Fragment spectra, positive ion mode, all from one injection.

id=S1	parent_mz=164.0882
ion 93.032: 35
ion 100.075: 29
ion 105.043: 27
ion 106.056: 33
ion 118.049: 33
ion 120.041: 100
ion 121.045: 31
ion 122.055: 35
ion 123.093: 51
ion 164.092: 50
Fragments with one fitting formula: 118.049 C4H8NO3+. Formula: undetermined. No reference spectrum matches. RT 2.0 min.

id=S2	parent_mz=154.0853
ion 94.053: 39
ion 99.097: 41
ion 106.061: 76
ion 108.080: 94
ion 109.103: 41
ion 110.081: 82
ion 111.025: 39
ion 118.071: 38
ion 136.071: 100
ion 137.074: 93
Losses from the precursor: CH2O2 to 108.080. Formula: undetermined. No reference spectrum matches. RT 2.1 min.

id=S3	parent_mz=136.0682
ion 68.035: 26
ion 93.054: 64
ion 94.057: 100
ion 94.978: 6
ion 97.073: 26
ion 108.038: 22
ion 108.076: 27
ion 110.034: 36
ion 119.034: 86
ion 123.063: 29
Losses from the precursor: C2H2O to 94.057. Formula: undetermined. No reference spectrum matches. RT 2.0 min.

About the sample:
Organism: Bacillus velezensis
Mass spectrometer: micrOTOF-Q II
Study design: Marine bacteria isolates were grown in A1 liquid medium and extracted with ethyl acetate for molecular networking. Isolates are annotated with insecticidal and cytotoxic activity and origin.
Sample metadata: extract: ethyl acetate; medium: A1 liquid medium; material: bacterial culture extract; insecticidal activity class: C; method: C18 reverse phase, ESI positive, micrOTOF-Q II
Title: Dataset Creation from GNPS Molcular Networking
Keywords: Marine, Bacteria
